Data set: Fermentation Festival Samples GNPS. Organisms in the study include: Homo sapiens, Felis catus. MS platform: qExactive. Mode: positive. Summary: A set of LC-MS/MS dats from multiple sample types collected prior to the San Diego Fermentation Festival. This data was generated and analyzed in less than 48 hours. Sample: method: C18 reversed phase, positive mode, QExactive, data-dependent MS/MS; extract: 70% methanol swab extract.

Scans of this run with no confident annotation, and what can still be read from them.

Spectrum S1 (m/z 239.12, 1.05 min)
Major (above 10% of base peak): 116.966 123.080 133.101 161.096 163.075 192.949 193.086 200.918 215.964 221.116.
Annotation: Fragments with one fitting formula: 133.101 C10H13+, 123.080 C8H11O+.

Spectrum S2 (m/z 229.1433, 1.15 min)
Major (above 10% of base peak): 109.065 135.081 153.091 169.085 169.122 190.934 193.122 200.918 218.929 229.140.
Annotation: Fragments with one fitting formula: 169.122 C10H17O2+, 109.065 C7H9O+.

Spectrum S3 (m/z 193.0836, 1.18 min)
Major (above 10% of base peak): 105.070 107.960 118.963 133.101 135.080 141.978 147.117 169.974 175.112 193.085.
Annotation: Unknown.

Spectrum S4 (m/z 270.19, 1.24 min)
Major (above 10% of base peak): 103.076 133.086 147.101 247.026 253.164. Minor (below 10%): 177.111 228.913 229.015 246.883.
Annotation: Not annotated.

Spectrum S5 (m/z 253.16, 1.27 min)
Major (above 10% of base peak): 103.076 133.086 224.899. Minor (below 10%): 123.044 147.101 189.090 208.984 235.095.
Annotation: Fragments with one fitting formula: 133.086 C6H13O3+, 103.076 C5H11O2+.

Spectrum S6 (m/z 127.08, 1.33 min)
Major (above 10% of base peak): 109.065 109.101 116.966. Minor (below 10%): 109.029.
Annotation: Unknown.

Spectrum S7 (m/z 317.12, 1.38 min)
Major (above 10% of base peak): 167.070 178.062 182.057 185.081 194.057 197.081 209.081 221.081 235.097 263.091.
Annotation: Not annotated.

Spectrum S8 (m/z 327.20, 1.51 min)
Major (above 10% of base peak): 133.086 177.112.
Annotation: Fragments with one fitting formula: 133.086 C6H13O3+.

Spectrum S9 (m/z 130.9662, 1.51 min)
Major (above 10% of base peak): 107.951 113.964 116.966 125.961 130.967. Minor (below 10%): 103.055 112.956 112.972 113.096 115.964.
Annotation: Reads as inorganic or metal-containing ion. (p = 0.80)

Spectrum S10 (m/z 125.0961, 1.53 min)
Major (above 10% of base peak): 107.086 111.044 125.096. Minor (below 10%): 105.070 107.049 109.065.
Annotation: Fragments with one fitting formula: 109.065 C7H9O+, 107.086 C8H11+.

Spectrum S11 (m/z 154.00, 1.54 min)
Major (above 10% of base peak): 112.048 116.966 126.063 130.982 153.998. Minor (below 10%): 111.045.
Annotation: Reads as inorganic or metal-containing ion. (p = 0.80)

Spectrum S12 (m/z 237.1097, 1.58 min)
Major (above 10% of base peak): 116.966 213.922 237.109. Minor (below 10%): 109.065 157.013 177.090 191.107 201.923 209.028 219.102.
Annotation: Fragments with one fitting formula: 109.065 C7H9O+.

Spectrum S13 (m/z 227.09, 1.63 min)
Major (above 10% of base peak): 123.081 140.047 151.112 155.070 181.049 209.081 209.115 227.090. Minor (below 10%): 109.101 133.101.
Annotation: Fragments with one fitting formula: 155.070 C8H11O3+, 151.112 C10H15O+, 123.081 C8H11O+, 109.101 C8H13+.

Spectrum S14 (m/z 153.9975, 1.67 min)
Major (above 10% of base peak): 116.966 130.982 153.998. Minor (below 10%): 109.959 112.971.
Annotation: Reads as inorganic or metal-containing ion. (p = 0.80)

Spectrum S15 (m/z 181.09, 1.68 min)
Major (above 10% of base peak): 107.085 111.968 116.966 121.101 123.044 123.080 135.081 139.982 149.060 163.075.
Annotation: Fragments with one fitting formula: 107.085 C8H11+.
